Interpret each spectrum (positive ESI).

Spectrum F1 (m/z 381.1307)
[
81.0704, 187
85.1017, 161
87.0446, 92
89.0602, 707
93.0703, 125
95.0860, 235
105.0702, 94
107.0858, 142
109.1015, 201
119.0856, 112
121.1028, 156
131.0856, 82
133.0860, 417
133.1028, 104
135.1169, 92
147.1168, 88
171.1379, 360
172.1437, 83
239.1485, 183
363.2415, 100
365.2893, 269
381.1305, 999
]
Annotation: Likely Triethylene glycol dibenzoate, O=C(OCCOCCOCCOC(=O)c1ccccc1)c1ccccc1 (C20H22O6, [M+Na]+). This ion alone may not settle the call. Confidence 0.73. RT = 304 s

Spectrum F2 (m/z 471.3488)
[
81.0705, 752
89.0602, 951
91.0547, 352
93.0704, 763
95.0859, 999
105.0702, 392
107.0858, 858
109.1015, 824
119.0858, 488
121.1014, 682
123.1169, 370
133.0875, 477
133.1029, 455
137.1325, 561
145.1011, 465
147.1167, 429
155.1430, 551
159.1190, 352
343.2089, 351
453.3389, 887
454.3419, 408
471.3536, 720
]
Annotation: Precursor loses H2O to 453.3389. Low-mass fragments fit 107.0858 C8H11+, 95.0859 C7H11+, 89.0602 C4H9O2+. Commonly read as 89.0602 (polyethylene glycol unit), though other structures fit. RT = 304 s

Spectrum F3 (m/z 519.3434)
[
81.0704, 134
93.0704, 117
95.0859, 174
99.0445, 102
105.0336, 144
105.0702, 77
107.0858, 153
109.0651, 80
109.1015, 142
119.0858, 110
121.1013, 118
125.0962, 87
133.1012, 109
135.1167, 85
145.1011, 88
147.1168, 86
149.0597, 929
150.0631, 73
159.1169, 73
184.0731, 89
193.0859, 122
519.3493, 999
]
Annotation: Low-mass fragments fit 109.1015 C8H13+, 107.0858 C8H11+, 95.0859 C7H11+. Ranked ion formulas (unconfirmed): C27H52O7P+ 0.47; C29H47N2O6+ 0.16. RT = 305 s

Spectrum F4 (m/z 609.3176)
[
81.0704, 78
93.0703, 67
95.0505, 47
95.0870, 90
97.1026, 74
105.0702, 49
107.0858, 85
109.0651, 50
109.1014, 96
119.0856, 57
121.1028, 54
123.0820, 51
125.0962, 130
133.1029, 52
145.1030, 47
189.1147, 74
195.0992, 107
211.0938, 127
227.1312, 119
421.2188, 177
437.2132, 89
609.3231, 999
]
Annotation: Low-mass fragments fit 109.1014 C8H13+, 107.0858 C8H11+, 81.0704 C6H9+. RT = 305 s

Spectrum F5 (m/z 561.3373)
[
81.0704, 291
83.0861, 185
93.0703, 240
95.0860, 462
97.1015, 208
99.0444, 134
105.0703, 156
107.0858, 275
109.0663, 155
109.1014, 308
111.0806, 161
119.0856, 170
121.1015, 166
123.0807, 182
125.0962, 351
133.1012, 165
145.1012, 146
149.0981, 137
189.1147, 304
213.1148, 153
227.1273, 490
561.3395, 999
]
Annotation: Ranked ion formulas (unconfirmed): C27H49N2O10+ 0.54. If C27H49N2O10+: fragments: 227.1273 C12H19O4+, 109.1014 C8H13+, 107.0858 C8H11+, 95.0860 C7H11+, 93.0703 C7H9+, 81.0704 C6H9+. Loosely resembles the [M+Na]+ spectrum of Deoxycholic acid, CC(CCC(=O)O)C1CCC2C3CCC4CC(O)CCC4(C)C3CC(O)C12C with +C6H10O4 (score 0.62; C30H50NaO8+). RT = 305 s

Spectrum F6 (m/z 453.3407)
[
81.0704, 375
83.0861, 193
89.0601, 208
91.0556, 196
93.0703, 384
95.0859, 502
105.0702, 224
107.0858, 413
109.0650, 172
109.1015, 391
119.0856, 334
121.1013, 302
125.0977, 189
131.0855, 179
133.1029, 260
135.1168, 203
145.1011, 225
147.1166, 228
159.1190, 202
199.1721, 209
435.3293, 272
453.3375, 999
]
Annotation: Low-mass fragments fit 109.1015 C8H13+, 107.0858 C8H11+, 95.0859 C7H11+. RT = 305 s

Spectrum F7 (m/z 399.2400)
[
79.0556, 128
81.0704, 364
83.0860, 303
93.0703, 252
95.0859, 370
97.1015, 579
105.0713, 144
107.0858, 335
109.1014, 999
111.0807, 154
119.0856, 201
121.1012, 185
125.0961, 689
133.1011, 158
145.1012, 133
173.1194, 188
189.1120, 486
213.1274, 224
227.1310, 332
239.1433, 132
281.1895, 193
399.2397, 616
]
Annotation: Low-mass fragments fit 109.1014 C8H13+, 97.1015 C7H13+, 95.0859 C7H11+. RT = 305 s

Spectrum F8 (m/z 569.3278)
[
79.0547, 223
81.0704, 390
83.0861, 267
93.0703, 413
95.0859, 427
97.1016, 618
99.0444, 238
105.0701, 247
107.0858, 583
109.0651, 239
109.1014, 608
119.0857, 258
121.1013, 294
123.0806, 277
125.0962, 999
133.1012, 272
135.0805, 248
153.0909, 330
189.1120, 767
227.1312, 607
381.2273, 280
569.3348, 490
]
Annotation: Low-mass fragments fit 109.1014 C8H13+, 107.0858 C8H11+, 97.1016 C7H13+. Ranked ion formulas (unconfirmed): C25H49N2O12+ 0.62; C28H50NaO10+ 0.11. The first would be C25H48N2O12 as [M+H]+. RT = 306 s

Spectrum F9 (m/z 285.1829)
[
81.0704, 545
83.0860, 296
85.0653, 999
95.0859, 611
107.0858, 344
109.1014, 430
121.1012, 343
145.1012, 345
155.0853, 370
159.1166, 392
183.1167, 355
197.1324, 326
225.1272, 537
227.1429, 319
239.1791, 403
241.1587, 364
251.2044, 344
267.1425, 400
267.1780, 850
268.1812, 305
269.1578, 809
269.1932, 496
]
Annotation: Low-mass fragments fit 95.0859 C7H11+, 85.0653 C5H9O+, 81.0704 C6H9+. RT = 306 s

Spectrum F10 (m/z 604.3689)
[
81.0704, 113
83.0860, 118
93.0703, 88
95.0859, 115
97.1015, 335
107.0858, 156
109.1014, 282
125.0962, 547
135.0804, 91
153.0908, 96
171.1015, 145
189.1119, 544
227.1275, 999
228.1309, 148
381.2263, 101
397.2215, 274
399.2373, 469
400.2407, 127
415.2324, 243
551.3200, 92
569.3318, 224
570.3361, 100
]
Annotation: Precursor loses H2O + NH3 to 569.3318. Tentative composition C30H54NO11+. RT = 307 s

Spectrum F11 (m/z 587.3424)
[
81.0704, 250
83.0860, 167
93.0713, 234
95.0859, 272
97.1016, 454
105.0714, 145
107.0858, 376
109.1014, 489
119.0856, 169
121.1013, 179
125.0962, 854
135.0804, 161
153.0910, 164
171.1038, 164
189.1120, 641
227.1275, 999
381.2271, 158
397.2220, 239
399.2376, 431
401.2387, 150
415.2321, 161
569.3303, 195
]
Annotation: Tentative composition C30H51O11+. Confidence 0.62. RT = 308 s

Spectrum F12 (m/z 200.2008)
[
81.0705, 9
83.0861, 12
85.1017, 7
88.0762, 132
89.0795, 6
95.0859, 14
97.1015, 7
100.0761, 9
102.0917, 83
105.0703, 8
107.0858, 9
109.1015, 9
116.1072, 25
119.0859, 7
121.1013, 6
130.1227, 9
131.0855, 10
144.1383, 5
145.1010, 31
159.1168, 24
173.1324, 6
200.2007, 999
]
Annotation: Fragments: 116.1072 C6H14NO+, 102.0917 C5H12NO+, 95.0859 C7H11+, 88.0762 C4H10NO+. Likely Dodecanamide, CCCCCCCCCCCC(N)=O or a close isomer (C12H25NO, [M+H]+). Confidence 0.73. RT = 308 s.
Candidates for C12H25NO [M+H]+, with the chance of each: 0.73 Dodecanamide, CCCCCCCCCCCC(N)=O | 0.27 not listed

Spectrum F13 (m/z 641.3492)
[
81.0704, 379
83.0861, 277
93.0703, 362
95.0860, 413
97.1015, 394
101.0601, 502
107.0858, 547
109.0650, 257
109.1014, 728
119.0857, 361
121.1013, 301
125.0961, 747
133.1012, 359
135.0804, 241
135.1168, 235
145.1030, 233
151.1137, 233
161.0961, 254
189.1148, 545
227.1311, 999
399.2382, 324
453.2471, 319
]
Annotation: Low-mass fragments fit 109.1014 C8H13+, 107.0858 C8H11+, 101.0601 C5H9O2+. Ranked ion formulas (unconfirmed): C28H53N2O14+ 0.08. RT = 308 s

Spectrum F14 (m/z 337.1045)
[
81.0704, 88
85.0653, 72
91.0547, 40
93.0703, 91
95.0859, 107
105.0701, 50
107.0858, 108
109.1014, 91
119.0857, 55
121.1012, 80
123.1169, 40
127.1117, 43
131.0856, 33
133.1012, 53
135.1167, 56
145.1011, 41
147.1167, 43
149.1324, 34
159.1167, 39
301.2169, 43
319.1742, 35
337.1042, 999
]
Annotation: Fragments: 109.1014 C8H13+, 107.0858 C8H11+, 95.0859 C7H11+, 93.0703 C7H9+. C18H18NaO5+; most likely C18H18O5 as [M+Na]+. No structure assigned. Confidence 0.73. RT = 308 s

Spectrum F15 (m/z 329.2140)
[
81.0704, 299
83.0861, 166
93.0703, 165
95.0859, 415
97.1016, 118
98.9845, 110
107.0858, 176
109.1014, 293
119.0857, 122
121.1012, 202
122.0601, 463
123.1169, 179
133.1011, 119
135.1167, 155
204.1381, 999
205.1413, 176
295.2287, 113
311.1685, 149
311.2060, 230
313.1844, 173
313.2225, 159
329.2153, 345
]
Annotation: Low-mass fragments fit 122.0601 C7H8NO+, 95.0859 C7H11+, 81.0704 C6H9+. RT = 309 s

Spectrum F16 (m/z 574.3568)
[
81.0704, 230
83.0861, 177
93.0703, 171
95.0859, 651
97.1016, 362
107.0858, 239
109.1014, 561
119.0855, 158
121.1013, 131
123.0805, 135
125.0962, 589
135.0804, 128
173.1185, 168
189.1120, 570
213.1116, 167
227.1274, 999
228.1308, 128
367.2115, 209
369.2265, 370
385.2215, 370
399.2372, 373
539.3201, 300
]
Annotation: Precursor loses H2O + NH3 to 539.3201. Low-mass fragments fit 109.1014 C8H13+, 97.1016 C7H13+, 95.0859 C7H11+. Ranked ion formulas (unconfirmed): C29H52NO10+ 0.33. RT = 310 s

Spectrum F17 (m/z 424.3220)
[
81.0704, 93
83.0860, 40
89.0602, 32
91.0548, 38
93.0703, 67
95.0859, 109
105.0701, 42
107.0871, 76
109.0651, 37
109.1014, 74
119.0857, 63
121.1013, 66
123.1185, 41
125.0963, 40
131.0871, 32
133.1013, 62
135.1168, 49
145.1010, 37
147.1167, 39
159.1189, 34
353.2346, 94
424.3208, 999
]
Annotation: Low-mass fragments fit 109.1014 C8H13+, 95.0859 C7H11+, 81.0704 C6H9+. Ranked ion formulas (unconfirmed): C28H42NO2+ 0.42. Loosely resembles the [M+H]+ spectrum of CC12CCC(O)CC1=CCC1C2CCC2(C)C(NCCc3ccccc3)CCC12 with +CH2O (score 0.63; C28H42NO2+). RT = 310 s

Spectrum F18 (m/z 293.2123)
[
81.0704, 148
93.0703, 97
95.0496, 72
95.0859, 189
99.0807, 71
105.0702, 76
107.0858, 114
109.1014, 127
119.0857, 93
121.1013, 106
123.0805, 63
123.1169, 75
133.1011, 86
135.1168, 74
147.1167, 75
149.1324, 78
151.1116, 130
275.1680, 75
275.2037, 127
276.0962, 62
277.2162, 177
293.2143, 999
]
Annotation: Low-mass fragments fit 151.1116 C10H15O+, 95.0859 C7H11+, 81.0704 C6H9+. RT = 310 s

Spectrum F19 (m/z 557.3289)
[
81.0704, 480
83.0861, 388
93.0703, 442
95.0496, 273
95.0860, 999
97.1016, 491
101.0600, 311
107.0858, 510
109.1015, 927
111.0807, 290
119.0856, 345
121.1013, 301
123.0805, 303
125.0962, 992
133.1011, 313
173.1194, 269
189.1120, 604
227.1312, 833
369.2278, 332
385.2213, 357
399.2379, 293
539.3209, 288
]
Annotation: Low-mass fragments fit 109.1015 C8H13+, 107.0858 C8H11+, 95.0860 C7H11+. RT = 311 s

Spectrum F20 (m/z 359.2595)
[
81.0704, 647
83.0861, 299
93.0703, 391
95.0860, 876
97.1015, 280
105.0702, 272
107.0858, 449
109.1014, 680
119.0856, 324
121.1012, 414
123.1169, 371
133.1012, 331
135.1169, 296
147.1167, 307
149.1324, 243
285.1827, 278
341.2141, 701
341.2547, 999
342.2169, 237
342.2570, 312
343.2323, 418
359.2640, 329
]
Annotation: Low-mass fragments fit 109.1014 C8H13+, 95.0860 C7H11+, 81.0704 C6H9+. RT = 311 s

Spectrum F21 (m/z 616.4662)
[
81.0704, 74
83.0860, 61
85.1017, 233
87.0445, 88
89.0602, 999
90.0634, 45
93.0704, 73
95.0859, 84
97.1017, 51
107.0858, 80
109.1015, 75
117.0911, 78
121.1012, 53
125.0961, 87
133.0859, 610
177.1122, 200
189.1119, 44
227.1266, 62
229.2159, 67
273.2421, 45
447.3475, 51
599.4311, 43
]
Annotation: Low-mass fragments fit 89.0602 C4H9O2+, 87.0445 C4H7O2+, 85.1017 C6H13+. Commonly read as 89.0602 (polyethylene glycol unit), though other structures fit. RT = 313 s

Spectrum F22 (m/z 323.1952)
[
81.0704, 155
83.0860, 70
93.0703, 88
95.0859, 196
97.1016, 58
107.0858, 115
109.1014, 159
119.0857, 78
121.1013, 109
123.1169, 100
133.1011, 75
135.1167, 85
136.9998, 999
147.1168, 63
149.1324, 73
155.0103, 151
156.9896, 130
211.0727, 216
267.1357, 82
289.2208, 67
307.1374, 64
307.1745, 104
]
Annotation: Low-mass fragments fit 109.1014 C8H13+, 95.0859 C7H11+, 81.0704 C6H9+. RT = 313 s

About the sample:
Study organism: Bike
Mass spectrometer: Q Exactive
Preparation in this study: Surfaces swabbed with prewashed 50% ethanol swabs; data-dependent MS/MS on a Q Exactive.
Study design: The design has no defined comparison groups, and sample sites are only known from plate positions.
Setting: bike and helmet surfaces
Extract: 50% ethanol swab
Material: swab of bike, helmet or lock surface
Title: Wide MS Course Human Habitat Group 1
